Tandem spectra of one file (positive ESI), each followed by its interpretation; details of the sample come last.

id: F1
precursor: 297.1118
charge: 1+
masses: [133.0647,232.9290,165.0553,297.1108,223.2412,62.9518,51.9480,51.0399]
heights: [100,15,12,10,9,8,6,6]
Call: The ion is C18H17O4+. A better scan would help confirm this. Observed at 218 s.
Peaks:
- m/z 297.1108 C18H17O4+ precursor
- m/z 165.0553 C9H9O3+
- m/z 133.0647 C9H9O+

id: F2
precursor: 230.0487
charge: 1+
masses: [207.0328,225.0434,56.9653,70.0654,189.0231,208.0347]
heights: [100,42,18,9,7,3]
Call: Likely siloxane background ion. Observed at 218 s.

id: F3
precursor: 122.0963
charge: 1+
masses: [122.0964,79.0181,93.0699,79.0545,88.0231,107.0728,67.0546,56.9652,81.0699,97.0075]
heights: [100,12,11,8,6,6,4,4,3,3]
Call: Likely formula C8H11N ([M+H]+, ion C8H12N+). Observed at 222 s.
Candidates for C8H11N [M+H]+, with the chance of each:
- 2,4,6-Trimethylpyridine, Cc1cc(C)nc(C)c1 0.18
- N,N-Dimethylaniline, CN(C)c1ccccc1 0.07
- something else 0.75
Peaks:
- m/z 122.0964 C8H12N+ precursor
- m/z 107.0728 C7H9N+•
- m/z 93.0699 C7H9+ (loss of CH3N)
- m/z 81.0699 C6H9+ (loss of C2H3N)
- m/z 79.0545 C6H7+ (loss of C2H5N)
- m/z 67.0546 C5H7+ (loss of C3H5N)

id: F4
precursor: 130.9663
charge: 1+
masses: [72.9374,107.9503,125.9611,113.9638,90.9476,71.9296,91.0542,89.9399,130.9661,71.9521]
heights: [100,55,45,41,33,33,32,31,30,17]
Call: Likely inorganic or metal-containing ion. Observed at 228 s.

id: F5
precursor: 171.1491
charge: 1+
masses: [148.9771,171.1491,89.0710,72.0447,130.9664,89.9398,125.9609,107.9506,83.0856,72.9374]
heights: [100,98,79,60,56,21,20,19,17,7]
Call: Tentative composition C9H19N2O+. Observed at 235 s.

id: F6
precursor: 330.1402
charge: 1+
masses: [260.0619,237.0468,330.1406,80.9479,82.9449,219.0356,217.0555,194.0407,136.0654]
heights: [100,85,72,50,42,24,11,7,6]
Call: The ion is C12H20N5O6+. This ion alone may not settle the call. Observed at 239 s.

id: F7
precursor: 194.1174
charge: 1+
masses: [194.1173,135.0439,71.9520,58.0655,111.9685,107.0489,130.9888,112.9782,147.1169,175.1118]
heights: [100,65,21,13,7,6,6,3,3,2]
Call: Likely formula C11H16NO2 ([M]+, ion C11H16NO2+). Observed at 242 s.
Candidates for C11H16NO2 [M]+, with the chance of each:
- (4-carboxyphenyl)methyl-trimethylazanium, C[N+](C)(C)Cc1ccc(C(=O)O)cc1 0.48
- (3-carboxyphenyl)methyl-trimethylazanium, C[N+](C)(C)Cc1cccc(C(=O)O)c1 0.03
- something else 0.49
Peaks:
- m/z 194.1173 C11H16NO2+ precursor
- m/z 135.0439 C8H7O2+ (loss of C3H9N)
- m/z 107.0489 C7H7O+ (loss of C4H9NO)
- m/z 58.0655 C3H8N+

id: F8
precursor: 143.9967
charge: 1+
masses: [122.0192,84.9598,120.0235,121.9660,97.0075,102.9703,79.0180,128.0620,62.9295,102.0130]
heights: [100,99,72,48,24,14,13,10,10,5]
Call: Likely inorganic or metal-containing ion. A better scan would help confirm this. Observed at 244 s.

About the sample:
Organism: Rattus
MS platform: Q Exactive
Preparation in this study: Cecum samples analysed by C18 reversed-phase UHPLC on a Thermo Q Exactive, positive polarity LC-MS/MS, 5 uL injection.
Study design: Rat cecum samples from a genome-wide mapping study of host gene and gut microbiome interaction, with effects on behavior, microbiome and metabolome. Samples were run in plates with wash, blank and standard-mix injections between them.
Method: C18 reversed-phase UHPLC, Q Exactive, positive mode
Material: cecum
Project: SEED - Rat Cecum
